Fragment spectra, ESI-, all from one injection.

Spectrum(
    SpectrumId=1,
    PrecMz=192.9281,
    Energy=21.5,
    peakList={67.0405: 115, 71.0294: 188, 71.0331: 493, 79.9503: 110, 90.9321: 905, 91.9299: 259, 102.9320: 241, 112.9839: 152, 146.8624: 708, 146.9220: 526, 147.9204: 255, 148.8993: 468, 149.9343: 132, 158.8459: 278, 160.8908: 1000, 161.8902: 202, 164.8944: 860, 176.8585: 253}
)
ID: Likely inorganic or metal-containing ion. The spectrum may be mixed. It comes off at 31.2 min.

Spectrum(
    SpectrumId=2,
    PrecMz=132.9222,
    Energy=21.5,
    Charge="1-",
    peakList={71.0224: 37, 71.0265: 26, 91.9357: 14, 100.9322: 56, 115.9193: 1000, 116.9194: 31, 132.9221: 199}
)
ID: Likely inorganic or metal-containing ion. This scan alone may not settle the call. It comes off at 31.2 min.

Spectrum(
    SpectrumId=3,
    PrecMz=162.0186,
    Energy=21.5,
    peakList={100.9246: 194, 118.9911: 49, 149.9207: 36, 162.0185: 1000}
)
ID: Likely inorganic or metal-containing ion. This scan alone may not settle the call. It comes off at 31.2 min.

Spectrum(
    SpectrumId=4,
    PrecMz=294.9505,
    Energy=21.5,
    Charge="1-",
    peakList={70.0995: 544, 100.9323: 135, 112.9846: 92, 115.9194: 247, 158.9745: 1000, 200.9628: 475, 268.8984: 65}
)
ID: Likely inorganic or metal-containing ion. It comes off at 31.2 min.

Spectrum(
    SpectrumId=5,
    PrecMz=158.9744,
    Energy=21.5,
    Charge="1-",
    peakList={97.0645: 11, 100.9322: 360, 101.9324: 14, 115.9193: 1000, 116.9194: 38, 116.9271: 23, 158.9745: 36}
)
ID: Likely inorganic or metal-containing ion. It comes off at 31.2 min.

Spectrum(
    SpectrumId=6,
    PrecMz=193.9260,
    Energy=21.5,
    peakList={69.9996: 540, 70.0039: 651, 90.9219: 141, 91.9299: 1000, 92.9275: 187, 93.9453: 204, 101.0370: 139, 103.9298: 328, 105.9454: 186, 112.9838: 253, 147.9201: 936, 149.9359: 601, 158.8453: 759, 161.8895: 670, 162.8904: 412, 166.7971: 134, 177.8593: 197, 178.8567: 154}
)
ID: Likely inorganic or metal-containing ion. The spectrum may be mixed. It comes off at 31.3 min.

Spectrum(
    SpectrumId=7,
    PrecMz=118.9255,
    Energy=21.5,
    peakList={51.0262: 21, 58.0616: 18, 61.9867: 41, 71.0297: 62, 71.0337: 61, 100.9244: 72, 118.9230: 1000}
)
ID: Likely inorganic or metal-containing ion. This scan alone may not settle the call. The spectrum may be mixed. It comes off at 31.2 min.

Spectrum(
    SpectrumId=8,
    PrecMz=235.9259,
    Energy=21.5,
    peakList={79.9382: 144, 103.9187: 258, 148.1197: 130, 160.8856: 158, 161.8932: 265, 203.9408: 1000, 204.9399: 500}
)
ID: Likely inorganic or metal-containing ion. It comes off at 31.3 min.

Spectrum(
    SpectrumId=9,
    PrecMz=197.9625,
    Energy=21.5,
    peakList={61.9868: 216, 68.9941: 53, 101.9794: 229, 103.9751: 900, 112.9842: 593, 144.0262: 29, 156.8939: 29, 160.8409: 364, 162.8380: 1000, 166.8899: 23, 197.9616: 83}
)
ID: Likely inorganic or metal-containing ion. The spectrum may be mixed. It comes off at 31.2 min.

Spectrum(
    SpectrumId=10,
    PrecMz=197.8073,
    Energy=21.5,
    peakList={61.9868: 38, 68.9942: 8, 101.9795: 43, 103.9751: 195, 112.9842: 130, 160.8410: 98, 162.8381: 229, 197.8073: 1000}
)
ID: Likely inorganic or metal-containing ion. It comes off at 31.2 min.

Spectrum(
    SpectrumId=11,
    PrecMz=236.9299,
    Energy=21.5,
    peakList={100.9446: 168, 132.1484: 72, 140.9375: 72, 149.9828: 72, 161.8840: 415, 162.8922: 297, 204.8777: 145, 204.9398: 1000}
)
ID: Likely inorganic or metal-containing ion. It comes off at 31.3 min.

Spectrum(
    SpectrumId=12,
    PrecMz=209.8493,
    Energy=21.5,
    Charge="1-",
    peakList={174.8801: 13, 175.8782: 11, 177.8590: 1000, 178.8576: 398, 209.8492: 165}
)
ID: Likely inorganic or metal-containing ion. It comes off at 31.3 min.

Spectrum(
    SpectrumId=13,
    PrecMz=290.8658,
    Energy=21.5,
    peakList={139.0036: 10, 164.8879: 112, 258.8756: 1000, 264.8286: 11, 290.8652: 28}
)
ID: Likely inorganic or metal-containing ion. It comes off at 31.2 min.

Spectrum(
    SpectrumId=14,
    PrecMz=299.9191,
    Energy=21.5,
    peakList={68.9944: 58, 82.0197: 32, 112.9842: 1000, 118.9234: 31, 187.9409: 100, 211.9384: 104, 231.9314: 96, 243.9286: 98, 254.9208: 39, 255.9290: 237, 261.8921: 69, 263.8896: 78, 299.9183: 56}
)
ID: Likely inorganic or metal-containing ion. It comes off at 31.2 min.

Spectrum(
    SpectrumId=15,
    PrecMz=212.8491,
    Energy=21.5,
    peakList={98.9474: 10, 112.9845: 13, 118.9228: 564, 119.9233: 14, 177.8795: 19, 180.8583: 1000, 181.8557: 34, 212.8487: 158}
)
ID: Likely inorganic or metal-containing ion. The spectrum may be mixed. It comes off at 31.3 min.

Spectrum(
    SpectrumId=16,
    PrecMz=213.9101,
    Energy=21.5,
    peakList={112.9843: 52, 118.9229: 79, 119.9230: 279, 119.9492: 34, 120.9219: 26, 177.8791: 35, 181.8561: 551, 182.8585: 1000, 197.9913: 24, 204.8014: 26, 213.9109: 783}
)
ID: Likely inorganic or metal-containing ion. It comes off at 31.3 min.

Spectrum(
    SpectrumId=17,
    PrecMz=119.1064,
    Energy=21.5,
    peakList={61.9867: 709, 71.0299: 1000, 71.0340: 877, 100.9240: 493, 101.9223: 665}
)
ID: Likely inorganic or metal-containing ion. This scan alone may not settle the call. The spectrum may be mixed. It comes off at 31.3 min.

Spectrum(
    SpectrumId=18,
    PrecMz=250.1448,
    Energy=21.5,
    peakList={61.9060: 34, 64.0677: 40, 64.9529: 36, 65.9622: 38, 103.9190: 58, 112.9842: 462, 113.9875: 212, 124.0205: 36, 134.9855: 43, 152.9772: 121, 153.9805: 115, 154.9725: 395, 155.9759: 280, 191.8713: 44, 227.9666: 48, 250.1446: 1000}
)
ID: Likely inorganic or metal-containing ion. The spectrum may be mixed. It comes off at 31.3 min.

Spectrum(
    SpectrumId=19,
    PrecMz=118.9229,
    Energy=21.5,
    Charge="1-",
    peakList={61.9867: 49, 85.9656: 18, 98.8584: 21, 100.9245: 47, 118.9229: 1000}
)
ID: Likely inorganic or metal-containing ion. The spectrum may be mixed. It comes off at 31.2 min.

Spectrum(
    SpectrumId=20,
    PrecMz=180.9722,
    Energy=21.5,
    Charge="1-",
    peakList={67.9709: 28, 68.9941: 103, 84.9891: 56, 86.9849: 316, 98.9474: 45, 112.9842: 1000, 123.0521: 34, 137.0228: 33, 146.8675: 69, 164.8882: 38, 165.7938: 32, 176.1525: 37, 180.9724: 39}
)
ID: Likely inorganic or metal-containing ion. The spectrum may be mixed. It comes off at 31.2 min.

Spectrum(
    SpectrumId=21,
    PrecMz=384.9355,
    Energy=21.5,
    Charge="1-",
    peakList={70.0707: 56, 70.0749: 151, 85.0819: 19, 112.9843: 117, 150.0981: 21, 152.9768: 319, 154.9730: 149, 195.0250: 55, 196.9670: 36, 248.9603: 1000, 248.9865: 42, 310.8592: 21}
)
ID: Likely inorganic or metal-containing ion. It comes off at 31.2 min.

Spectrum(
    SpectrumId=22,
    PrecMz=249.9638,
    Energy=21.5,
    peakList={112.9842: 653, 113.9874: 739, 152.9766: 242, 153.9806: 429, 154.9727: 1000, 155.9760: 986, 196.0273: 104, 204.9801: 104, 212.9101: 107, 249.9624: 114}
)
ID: Likely inorganic or metal-containing ion. It comes off at 31.3 min.

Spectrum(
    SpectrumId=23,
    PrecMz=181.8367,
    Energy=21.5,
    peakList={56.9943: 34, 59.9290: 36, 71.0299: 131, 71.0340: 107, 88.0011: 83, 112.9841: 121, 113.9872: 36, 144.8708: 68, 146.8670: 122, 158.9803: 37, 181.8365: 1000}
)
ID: Likely inorganic or metal-containing ion. It comes off at 31.3 min.

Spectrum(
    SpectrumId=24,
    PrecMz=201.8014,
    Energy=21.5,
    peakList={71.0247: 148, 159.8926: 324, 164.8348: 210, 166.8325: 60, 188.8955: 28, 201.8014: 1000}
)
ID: Likely inorganic or metal-containing ion. It comes off at 31.3 min.

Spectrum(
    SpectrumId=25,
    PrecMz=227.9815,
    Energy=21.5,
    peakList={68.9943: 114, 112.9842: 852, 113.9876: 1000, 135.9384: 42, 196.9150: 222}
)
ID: Likely inorganic or metal-containing ion. It comes off at 31.2 min.

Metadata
Source: Solanum lycopersicum
Acquired on: Thermo Q Exactive Plus Orbitrap
Treatment: control (no waterlogging)
Extract: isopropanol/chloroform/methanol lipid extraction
Strain: Moneymaker
Material: roots
Method: C30 reversed phase, negative mode
Project: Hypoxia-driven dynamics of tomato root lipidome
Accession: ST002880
